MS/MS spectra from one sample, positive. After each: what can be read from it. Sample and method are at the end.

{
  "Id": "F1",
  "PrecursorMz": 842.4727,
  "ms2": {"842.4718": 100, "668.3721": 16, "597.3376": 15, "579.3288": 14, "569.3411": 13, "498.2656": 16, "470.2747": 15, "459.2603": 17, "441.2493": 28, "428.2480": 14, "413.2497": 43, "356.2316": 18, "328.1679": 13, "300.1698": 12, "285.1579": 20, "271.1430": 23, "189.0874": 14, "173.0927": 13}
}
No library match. Formula: undetermined. RT 3.5 min.

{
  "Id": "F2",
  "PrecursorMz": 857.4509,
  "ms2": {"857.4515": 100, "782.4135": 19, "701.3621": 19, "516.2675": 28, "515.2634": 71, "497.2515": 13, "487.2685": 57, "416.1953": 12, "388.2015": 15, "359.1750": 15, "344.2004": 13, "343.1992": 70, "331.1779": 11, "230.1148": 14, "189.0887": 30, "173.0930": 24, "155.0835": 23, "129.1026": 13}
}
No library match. Formula: undetermined. Losses from the precursor: C2H5NO2 to 782.4135. RT 3.6 min.

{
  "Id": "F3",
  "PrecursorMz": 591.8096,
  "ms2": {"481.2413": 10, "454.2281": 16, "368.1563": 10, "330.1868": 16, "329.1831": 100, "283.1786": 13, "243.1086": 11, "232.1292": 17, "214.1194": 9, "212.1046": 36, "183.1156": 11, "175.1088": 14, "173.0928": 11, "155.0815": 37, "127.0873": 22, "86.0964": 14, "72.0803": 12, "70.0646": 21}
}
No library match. Formula: undetermined. Fragments with one fitting formula: 86.0964 C5H12N+, 72.0803 C4H10N+, 70.0646 C4H8N+. RT 3.5 min.

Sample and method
Sample origin: Acinonyx jubatus
MS platform: maXis
Run details: treatment: beef-only diet; method: C18 UHPLC, maXis Q-TOF, positive mode; material: feces; extract: 50% methanol
Title: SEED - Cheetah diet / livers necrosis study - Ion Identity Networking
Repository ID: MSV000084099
